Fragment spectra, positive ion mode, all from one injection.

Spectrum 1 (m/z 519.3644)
big peaks: 70.0650 [C4H8N+]; 86.0599 [C4H8NO+]; 170.0813 [C8H12NO3+]; 188.0918 [C8H14NO4+]; 200.0918 [C9H14NO4+]; 218.1026 [C9H16NO5+]; 268.2639 [C17H34NO+]; 298.2748 [C18H36NO2+]; 483.3425 [C26H47N2O6+ (2 H2O lost)]; 501.3531 [C26H49N2O7+ (H2O lost)]
Annotation?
Ion C26H51N2O8+, likely [M+H]+ of C26H50N2O8; structure open. This scan alone may not settle the call. (p = 0.79). Retention time: 521 s.

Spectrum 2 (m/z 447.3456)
big peaks: 70.0651 [C4H8N+]; 74.0600 [C3H8NO+]; 86.0600 [C4H8NO+]; 148.0758 [C9H10NO+]; 149.0792; 166.0864 [C9H12NO2+]; 268.2641 [C17H34NO+ (C6H13NO5 lost)]; 269.2676; 298.2941; 394.3154 [C20H44NO6+ (C3H3N lost)]
Which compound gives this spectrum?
Ion C23H47N2O6+, likely [M+H]+ of C23H46N2O6; structure open. This scan alone may not settle the call. (p = 0.83). Retention time: 518 s.

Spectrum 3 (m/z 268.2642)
big peaks: 57.0698 [C4H9+]; 58.0651 [C3H8N+]; 136.0619
mid-size peaks: 71.0856 [C5H11+ (C12H23NO lost)]; 268.2651 [C17H34NO+ (precursor)]
small peaks: 67.0543 [C5H7+]; 95.0856 [C7H11+ (C10H23NO lost)]
Best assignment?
Ion C17H34NO+, likely [M+H]+ of C17H33NO; structure open. (p = 0.78). Retention time: 522 s.
Candidates for C17H33NO [M+H]+, with the chance of each: CCCCCCCCCCCCCC(=O)NC1CC1 (in silico) (0.08) | C=CN(C)C(=O)CCCCCCCCCCCCC (in silico) (0.03) | none of these (0.89)

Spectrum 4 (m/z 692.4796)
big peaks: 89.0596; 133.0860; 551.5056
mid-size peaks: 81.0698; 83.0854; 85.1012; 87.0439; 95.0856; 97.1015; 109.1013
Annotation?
Low-mass fragments fit 133.0860 C6H13O3+, 109.1013 C8H13+, 97.1015 C7H13+, 95.0856 C7H11+, 89.0596 C4H9O2+, 87.0439 C4H7O2+, 85.1012 C6H13+, 83.0854 C6H11+, 81.0698 C6H9+. Often a marker: 133.0860 (polyethylene glycol unit), 89.0596 (polyethylene glycol unit); isomers are possible. Tentative formulas, best first: C36H70NO9S+ 0.17. Retention time: 502 s.

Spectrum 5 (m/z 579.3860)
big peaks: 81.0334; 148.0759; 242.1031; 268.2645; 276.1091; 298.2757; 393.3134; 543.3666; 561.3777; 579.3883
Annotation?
Low-mass fragments fit 81.0334 C5H5O+. Retention time: 513 s.

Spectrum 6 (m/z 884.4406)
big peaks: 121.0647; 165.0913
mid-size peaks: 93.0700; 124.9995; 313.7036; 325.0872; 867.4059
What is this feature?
Low-mass fragments fit 121.0647 C8H9O+, 93.0700 C7H9+. Retention time: 493 s.

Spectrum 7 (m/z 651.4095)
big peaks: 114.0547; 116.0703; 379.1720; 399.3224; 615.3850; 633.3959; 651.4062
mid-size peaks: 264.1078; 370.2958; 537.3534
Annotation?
Precursor loses H2O to 633.3959, 2 H2O to 615.3850. Low-mass fragments fit 116.0703 C5H10NO2+, 114.0547 C5H8NO2+. Tentative formulas, best first: C31H59N2O12+ 0.25. Retention time: 518 s.

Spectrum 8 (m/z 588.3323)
big peaks: 76.0214 [C2H6NS+]; 162.0221 [C5H8NO3S+]; 179.0489; 233.0598; 308.0923
mid-size peaks: 83.0855 [C6H11+]; 89.0598; 97.1012 [C7H13+]; 130.0502 [C5H8NO3+]; 144.0117 [C5H6NO2S+]
Which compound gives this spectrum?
Ion C28H50N3O8S+, likely [M+H]+ of C28H49N3O8S; structure open. Likely class: Carboxylic acids and derivatives. (p = 0.86). Retention time: 514 s.

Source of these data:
Species: Burkholderia
Acquired on: Orbitrap ID-X
Study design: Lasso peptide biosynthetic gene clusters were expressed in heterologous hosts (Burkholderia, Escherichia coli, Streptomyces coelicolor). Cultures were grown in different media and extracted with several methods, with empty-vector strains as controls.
Extract: butanol
Medium: M20
Method: Orbitrap ID-X LC-MS/MS
Data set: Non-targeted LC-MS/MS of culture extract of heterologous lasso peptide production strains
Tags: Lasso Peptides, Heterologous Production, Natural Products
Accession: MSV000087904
